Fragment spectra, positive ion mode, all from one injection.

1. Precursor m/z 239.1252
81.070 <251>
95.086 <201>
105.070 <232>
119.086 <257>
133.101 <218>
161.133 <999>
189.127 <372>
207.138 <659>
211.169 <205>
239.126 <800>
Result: Best ion formula, uncertain: C11H20NaO4+. RT = 9.2 min

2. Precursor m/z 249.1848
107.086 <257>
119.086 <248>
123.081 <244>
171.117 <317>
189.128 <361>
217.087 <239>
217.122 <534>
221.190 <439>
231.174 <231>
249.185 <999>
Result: The ion is C16H25O2+. RT = 9.5 min.
Peak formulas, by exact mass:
  249.185 C16H25O2+ (precursor)
  221.190 C15H25O+
  189.128 C13H17O+
  171.117 C13H15+
  123.081 C8H11O+
  119.086 C9H11+
  107.086 C8H11+

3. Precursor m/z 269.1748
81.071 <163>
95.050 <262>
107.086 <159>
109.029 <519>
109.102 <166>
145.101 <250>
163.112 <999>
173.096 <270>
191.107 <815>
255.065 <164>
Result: C15H25O4+; most likely C15H24O4 as [M+H]+. No structure assigned. RT = 9.3 min.
Peak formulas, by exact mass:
  191.107 C12H15O2+
  173.096 C12H13O+
  163.112 C11H15O+
  145.101 C11H13+
  109.102 C8H13+
  109.029 C6H5O2+
  107.086 C8H11+
  95.050 C6H7O+
  81.071 C6H9+

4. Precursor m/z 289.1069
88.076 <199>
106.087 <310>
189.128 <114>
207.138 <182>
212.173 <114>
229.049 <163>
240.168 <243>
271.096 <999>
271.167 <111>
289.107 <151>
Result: Best ion formula, uncertain: C16H17O5+. RT = 9.3 min

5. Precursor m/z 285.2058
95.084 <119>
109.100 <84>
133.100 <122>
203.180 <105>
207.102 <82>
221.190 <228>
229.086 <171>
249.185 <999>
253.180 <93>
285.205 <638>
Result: Losses from the precursor: 2 H2O to 249.185, CH2O2 + H2O to 221.190. Ranked ion formulas (unconfirmed): C16H29O4+ (39% of fragment height). RT = 9.5 min

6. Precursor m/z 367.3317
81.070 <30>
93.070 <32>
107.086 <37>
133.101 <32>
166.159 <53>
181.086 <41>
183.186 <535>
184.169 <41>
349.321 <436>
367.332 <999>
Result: Likely 1,13-diazacyclotetracosane-2,14-dione, O=C1CCCCCCCCCCNC(=O)CCCCCCCCCCN1 (C22H42N2O2, [M+H]+). RT = 9.5 min.
Possible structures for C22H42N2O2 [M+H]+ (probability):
  1,13-diazacyclotetracosane-2,14-dione, O=C1CCCCCCCCCCNC(=O)CCCCCCCCCCN1 0.74
  other 0.26
Peak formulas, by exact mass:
  367.332 C22H43N2O2+ (precursor)
  184.169 C11H22NO+
  183.186 C11H23N2+
  166.159 C11H20N+
  133.101 C10H13+
  107.086 C8H11+
  93.070 C7H9+
  81.070 C6H9+

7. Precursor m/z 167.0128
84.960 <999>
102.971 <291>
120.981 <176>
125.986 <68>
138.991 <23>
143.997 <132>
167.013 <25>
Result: Likely inorganic or metal-containing ion. RT = 9.4 min

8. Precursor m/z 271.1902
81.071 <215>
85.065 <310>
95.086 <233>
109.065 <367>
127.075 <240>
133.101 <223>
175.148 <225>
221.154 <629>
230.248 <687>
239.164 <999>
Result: C15H27O4+; most likely C15H26O4 as [M+H]+. No structure assigned. RT = 9.4 min.
Possible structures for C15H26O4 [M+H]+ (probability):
  methyl 12-acetyloxydodec-10-enoate, COC(=O)CCCCCCCCC=CCOC(C)=O 0.06
  CC(=O)CCCC(=O)CCCCCCCCC(=O)O (in silico) 0.04
  12-oxo-12-prop-2-enoxydodecanoic acid, C=CCOC(=O)CCCCCCCCCCC(=O)O 0.03
  other 0.87
Peak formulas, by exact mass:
  239.164 C14H23O3+
  221.154 C14H21O2+
  175.148 C13H19+
  133.101 C10H13+
  127.075 C7H11O2+
  109.065 C7H9O+
  95.086 C7H11+
  85.065 C5H9O+
  81.071 C6H9+

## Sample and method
MS platform: Q Exactive
Study design: Marine dissolved organic matter from surface seawater at a pier was analysed by two-dimensional LC-MS/MS. Fractions from the first-dimension separation and pooled samples were measured, with blanks for background.
Sample: method: acidic mobile phase; run type: pooled QC
Data set: 2D-DOM I
Keywords: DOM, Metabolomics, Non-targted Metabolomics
